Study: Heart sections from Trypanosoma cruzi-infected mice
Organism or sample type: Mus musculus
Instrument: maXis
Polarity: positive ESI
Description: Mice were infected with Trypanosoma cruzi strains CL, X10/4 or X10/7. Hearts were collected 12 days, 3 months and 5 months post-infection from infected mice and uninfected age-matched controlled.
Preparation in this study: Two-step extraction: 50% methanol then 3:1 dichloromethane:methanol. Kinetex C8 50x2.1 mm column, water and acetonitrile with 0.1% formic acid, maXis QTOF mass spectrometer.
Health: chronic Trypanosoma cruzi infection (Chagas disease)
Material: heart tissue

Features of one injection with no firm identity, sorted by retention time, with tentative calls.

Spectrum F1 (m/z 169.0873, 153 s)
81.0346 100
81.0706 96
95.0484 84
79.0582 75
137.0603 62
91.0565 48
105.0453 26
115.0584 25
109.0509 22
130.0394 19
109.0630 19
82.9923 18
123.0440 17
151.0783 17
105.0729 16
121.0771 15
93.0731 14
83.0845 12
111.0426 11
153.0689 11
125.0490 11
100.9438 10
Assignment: Ion formula C9H13O3+; adduct and structure open. This scan alone may not settle the call.

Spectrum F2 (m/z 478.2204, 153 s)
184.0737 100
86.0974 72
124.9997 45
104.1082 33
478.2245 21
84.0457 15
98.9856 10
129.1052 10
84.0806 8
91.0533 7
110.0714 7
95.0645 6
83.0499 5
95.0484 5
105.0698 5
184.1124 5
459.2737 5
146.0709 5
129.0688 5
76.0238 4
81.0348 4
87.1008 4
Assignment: By mass alone: 104.1082 C5H14NO+, 86.0974 C5H12N+, 84.0806 C5H10N+, 84.0457 C4H6NO+. No formula scored well. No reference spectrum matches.

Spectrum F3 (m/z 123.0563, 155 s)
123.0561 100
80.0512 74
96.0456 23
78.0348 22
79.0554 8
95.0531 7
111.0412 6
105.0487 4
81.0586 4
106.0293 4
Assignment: Likely Nicotinamide, NC(=O)c1cccnc1 (C6H6N2O, [M+H]+). Class: Pyridines and derivatives. Confidence 0.89.
Candidates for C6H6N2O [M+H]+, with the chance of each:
- Nicotinamide, NC(=O)c1cccnc1: 0.89
- something else: 0.11
Peaks:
- 78.0348: C5H4N+ (loss of CH3NO)
- 80.0512: C5H6N+ (loss of HNCO)
- 96.0456: C5H6NO+ (loss of HCN)
- 106.0293: C6H4NO+ (loss of NH3)
- 123.0561: C6H7N2O+ precursor

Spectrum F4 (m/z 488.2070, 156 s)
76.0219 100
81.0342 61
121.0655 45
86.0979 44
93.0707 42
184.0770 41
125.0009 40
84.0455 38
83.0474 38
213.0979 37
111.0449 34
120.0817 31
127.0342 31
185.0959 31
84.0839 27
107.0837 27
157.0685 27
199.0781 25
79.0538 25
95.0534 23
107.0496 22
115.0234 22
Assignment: By mass alone: 120.0817 C8H10N+, 93.0707 C7H9+, 86.0979 C5H12N+, 84.0455 C4H6NO+. No formula scored well. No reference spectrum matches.

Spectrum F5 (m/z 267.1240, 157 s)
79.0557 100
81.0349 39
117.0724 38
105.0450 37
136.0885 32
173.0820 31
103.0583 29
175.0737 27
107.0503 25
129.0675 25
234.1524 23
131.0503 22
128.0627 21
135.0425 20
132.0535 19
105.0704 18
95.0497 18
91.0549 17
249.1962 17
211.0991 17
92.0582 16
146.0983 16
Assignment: Ion formula probably C14H19O5+.

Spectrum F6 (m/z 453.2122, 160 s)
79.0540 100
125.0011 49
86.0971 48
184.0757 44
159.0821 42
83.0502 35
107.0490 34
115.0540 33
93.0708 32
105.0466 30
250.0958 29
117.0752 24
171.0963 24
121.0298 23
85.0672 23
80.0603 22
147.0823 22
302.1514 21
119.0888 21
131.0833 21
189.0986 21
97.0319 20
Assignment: By mass alone: 93.0708 C7H9+, 86.0971 C5H12N+. No formula scored well. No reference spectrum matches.

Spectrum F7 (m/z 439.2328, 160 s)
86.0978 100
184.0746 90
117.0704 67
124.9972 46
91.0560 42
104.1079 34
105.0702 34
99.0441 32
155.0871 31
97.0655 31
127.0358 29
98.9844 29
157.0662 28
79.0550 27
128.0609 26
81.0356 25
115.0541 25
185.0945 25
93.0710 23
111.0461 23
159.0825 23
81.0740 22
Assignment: By mass alone: 155.0871 C12H11+, 117.0704 C9H9+, 111.0461 C6H7O2+, 104.1079 C5H14NO+, 93.0710 C7H9+, 91.0560 C7H7+, 86.0978 C5H12N+, 79.0550 C6H7+. No formula scored well. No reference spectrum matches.

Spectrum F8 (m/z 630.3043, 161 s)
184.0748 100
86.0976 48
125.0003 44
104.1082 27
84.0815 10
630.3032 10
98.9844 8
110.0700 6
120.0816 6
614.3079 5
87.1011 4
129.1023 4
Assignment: Ion formula probably C28H50NNaO11P+. Another ion of the same compound would help confirm this. Confidence 0.61.
Peaks:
- 84.0815: C5H10N+
- 86.0976: C5H12N+
- 104.1082: C5H14NO+
- 120.0816: C8H10N+
- 630.3032: C28H50NNaO11P+ precursor
